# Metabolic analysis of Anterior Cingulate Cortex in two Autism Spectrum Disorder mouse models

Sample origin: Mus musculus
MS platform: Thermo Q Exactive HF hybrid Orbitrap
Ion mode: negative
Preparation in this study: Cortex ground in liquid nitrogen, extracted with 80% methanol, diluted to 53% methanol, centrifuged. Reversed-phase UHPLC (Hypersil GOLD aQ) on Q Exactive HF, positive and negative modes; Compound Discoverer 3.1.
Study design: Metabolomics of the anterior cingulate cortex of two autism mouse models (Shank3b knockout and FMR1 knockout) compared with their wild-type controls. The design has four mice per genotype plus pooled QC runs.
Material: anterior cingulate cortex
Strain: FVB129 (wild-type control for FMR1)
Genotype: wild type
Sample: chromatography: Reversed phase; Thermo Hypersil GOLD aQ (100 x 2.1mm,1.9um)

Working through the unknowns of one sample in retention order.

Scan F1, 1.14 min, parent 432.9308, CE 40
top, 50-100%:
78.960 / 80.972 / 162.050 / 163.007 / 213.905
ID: Reads as inorganic or metal-containing ion.

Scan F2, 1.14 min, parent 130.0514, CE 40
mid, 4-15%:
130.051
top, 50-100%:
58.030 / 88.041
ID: [M-H]- of C5H9NO3, probably N-Acetyl-beta-alanine, CC(=O)NCCC(=O)O. Likely class: Carboxylic acids and derivatives.
Chance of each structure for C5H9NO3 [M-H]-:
0.79 N-Acetyl-beta-alanine, CC(=O)NCCC(=O)O
0.21 none of these
Peaks:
58.030 C2H4NO-
88.041 C3H6NO2-
130.051 C5H8NO3- precursor

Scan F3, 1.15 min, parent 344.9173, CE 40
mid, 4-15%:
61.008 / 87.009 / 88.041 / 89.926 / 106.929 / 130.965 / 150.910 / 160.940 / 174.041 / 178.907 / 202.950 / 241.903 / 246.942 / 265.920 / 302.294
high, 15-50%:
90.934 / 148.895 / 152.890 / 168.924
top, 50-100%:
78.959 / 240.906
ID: Reads as inorganic or metal-containing ion.

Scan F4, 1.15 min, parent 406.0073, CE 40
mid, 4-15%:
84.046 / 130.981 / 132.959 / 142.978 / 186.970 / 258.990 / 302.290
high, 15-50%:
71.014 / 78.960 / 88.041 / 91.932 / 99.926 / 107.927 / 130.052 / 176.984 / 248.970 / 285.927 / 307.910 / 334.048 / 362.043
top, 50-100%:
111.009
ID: Not annotated.

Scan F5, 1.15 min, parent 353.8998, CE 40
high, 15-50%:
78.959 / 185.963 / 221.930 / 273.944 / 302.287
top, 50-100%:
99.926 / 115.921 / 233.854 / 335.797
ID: Reads as inorganic or metal-containing ion.

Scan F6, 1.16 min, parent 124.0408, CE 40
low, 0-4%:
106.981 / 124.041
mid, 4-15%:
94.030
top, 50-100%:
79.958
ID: The ion is C6H6NO2-. A better scan would help confirm this. Some main peaks are unassigned, so the spectrum may be mixed. The spectrum may be mixed.

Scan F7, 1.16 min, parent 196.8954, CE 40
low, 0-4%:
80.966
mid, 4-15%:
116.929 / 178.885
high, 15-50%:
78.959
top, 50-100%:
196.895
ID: Reads as inorganic or metal-containing ion.

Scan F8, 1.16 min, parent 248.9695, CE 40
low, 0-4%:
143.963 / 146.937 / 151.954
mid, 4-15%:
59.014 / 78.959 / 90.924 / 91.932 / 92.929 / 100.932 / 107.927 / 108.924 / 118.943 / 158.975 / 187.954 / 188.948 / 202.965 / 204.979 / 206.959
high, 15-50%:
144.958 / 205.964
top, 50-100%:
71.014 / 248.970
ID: Reads as inorganic or metal-containing ion.
